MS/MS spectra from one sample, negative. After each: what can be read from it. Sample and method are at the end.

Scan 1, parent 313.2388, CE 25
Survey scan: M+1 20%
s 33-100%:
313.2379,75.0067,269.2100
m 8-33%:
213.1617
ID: Best ion formula, uncertain: C18H33O4-. Eluted at 17.5 min.

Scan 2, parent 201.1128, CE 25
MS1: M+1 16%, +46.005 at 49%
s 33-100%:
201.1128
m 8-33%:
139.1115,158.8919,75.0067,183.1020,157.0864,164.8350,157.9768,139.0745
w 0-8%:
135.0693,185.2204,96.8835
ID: Best ion formula, uncertain: C10H17O4-. This scan alone may not settle the call. Eluted at 17.5 min.

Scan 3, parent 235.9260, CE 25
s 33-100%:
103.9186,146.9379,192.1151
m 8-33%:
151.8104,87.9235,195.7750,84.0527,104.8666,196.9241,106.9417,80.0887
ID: Likely inorganic or metal-containing ion. Eluted at 17.5 min.

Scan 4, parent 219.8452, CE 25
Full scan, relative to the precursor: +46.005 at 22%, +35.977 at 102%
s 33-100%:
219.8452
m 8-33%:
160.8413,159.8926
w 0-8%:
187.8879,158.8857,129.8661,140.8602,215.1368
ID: Likely inorganic or metal-containing ion. Eluted at 17.5 min.

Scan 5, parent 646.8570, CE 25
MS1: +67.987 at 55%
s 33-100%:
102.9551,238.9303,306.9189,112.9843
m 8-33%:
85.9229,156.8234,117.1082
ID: Likely inorganic or metal-containing ion. Eluted at 17.5 min.

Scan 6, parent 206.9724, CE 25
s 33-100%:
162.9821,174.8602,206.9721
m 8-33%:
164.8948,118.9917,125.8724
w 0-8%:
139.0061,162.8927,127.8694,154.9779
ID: Likely inorganic or metal-containing ion. The spectrum may be mixed. Eluted at 17.5 min.

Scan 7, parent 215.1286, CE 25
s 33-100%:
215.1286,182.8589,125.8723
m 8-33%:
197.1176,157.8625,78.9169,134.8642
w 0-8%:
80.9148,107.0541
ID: Best ion formula, uncertain: C11H19O4-. This scan alone may not settle the call. The spectrum may be mixed. Eluted at 17.5 min.

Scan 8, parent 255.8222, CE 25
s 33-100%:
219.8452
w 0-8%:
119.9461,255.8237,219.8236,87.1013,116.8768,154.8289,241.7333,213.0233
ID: Likely inorganic or metal-containing ion. Eluted at 17.6 min.

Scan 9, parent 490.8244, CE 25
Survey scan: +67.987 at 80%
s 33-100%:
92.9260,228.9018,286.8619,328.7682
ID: Likely inorganic or metal-containing ion. Eluted at 17.6 min.

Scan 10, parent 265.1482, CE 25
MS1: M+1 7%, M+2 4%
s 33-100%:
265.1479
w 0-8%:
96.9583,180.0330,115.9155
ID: Best ion formula, uncertain: C12H25O4S-. Eluted at 17.6 min.

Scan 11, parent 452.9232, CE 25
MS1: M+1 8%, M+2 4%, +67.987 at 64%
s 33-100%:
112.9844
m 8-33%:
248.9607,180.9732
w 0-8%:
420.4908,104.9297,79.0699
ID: Likely inorganic or metal-containing ion. Eluted at 17.6 min.

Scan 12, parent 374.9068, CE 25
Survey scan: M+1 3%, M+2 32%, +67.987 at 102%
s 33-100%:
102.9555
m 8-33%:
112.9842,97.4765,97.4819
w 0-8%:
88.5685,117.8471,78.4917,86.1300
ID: Probably not a sample metabolite as such: salt cluster ion, C5H5O10ClNa5-. This scan alone may not settle the call. Eluted at 17.6 min.

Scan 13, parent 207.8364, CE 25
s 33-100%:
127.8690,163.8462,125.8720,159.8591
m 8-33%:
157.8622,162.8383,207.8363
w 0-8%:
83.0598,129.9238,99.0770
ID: Likely inorganic or metal-containing ion. Eluted at 17.7 min.

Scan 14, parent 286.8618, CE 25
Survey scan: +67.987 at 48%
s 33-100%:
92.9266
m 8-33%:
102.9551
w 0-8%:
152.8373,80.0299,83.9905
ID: Likely inorganic or metal-containing ion. Eluted at 17.7 min.

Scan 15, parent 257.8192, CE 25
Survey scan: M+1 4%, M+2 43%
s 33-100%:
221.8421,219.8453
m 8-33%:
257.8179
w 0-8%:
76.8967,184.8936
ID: Likely inorganic or metal-containing ion. Eluted at 17.7 min.

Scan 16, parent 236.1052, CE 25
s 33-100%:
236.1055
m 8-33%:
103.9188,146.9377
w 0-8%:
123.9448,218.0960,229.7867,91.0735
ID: Likely inorganic or metal-containing ion. This scan alone may not settle the call. The spectrum may be mixed. Eluted at 17.7 min.

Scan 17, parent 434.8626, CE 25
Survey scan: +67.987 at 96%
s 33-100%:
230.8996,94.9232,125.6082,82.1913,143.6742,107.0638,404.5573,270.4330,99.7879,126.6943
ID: Likely inorganic or metal-containing ion. This scan alone may not settle the call. Eluted at 17.7 min.

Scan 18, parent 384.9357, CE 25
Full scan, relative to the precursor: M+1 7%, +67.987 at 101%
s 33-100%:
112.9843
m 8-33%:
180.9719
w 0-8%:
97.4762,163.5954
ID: Probably not a sample metabolite as such: salt cluster ion, C6O6F9Na2-. Eluted at 17.7 min.

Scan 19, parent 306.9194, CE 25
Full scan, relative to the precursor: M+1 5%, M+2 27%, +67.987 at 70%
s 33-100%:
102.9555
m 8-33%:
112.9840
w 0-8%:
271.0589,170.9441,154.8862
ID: Likely inorganic or metal-containing ion. Eluted at 17.7 min.

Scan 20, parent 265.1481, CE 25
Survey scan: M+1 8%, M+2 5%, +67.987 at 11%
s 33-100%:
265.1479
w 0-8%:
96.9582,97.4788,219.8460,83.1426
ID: Likely inorganic or metal-containing ion. This scan alone may not settle the call. Eluted at 17.7 min.

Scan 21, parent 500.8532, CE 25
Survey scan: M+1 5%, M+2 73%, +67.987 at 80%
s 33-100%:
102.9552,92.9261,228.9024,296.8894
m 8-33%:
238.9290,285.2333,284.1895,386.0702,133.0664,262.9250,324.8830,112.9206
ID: Likely inorganic or metal-containing ion. Eluted at 17.7 min.

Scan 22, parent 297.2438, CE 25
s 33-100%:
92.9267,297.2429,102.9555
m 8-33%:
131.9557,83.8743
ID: Composition C18H33O3-; not identified further. Much of the strong signal is not assigned to this ion. The spectrum may be mixed. Eluted at 17.7 min.

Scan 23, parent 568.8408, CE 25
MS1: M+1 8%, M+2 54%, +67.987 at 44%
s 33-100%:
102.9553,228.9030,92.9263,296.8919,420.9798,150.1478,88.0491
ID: Likely inorganic or metal-containing ion. Eluted at 17.8 min.

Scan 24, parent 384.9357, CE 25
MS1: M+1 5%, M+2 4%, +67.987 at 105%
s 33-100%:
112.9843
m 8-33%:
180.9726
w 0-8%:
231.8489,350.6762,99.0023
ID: Likely inorganic or metal-containing ion. Eluted at 17.8 min.

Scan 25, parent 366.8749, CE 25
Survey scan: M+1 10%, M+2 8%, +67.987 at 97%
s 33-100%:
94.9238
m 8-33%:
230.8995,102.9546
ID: Likely inorganic or metal-containing ion. This scan alone may not settle the call. Eluted at 17.8 min.

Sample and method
Mass spectrometer: Thermo Q Exactive Orbitrap
Method: negative ion mode
Run type: pooled QC
Sample metadata: sample source: Renal cancer cells (RCC4) Factor Value[Ion; material: Renal cancer cells (RCC4); chromatography: Reversed phase; ACQUITY UPLC CSH C18 (150 x 2.1mm,1.7um)
Study: Targeted Lipidomic Profiling of STBD1 Knockdown in Clear Cell Renal Carcinoma Cells
Repository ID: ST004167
